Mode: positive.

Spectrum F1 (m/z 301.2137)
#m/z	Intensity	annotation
67.052	101
79.053	91	C6H7+
81.069	522	C6H9+
82.075	68
83.084	82	C6H11+
91.052	62
93.070	162	C7H9+
95.084	999	C7H11+
97.101	192	C7H13+
105.068	87	C8H9+
109.100	347	C8H13+
123.115	164	C9H15+
141.122	63
161.130	94	C12H17+
Assignment: Best ion formula, uncertain: C18H30NaO2+. Observed at 6.4 min.

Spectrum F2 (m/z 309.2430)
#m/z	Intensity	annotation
67.055	330	C5H7+
81.071	406
95.084	602	C7H11+
97.063	698	C6H9O+
107.083	372
109.065	447
109.101	518	C8H13+
121.100	364	C9H13+
133.102	464
151.110	999	C10H15O+
153.128	364
165.126	443	C11H17O+
307.216	372
307.274	334
Assignment: Ion C19H33O3+, likely [M+H]+ of C19H32O3; structure open. Observed at 6.5 min.
Candidates for C19H32O3 [M+H]+, with the chance of each: CCCCCc1cc(C)c(CCCCCCCCC(=O)O)o1, p=13%; other, p=87%

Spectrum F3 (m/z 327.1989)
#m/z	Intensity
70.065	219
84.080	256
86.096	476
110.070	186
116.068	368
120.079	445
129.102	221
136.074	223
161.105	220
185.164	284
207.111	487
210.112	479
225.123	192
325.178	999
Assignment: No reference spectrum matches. No formula scored well. Small ions: 161.105 C10H13N2+, 116.068 C5H10NO2+, 86.096 C5H12N+, 84.080 C5H10N+, 70.065 C4H8N+. Often a marker: 86.096 (leucine or isoleucine immonium), 84.080 (lysine or pipecolate immonium), 70.065 (proline immonium); isomers are possible. Observed at 2.4 min.

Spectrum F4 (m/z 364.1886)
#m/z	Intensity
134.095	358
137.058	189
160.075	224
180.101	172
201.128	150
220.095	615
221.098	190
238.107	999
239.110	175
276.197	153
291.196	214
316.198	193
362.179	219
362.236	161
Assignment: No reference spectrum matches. Tentative formulas, best first: C15H30N3O5S+, score 0.28. Small ions: 134.095 C9H12N+. Observed at 3.6 min.

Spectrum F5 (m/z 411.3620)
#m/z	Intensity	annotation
95.084	510	C7H11+
107.084	449	C8H11+
109.100	999	C8H13+
119.084	363	C9H11+
121.100	617	C9H13+
133.100	655	C10H13+
135.116	702	C10H15+
147.115	677	C11H15+
149.130	379	C11H17+
161.132	864
175.147	590	C13H19+
177.163	570	C13H21+
189.163	616	C14H21+
203.179	582	C15H23+
Assignment: Ion C29H47O+, likely [M+H]+ of C29H46O; structure open. Observed at 6.8 min.
Candidates for C29H46O [M+H]+, with the chance of each: CC1(C)CCC2CCC3(C)C(=CCC4C5(C)CCC(=O)C(C)(C)C5CCC43C)C2C1, p=29%; CC1CCC2(C)CCC3(C)C(=CCC4C5(C)CCC(=O)C(C)C5CCC43C)C2C1C, p=3%; other, p=68%

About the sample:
Sample origin: Homo sapiens
Instrument: maXis
Study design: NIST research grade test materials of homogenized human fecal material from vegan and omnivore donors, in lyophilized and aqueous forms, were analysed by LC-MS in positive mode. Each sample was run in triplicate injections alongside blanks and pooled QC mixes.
This injection: material: homogenized human fecal material; method: positive polarity, maXis Q-TOF
Title: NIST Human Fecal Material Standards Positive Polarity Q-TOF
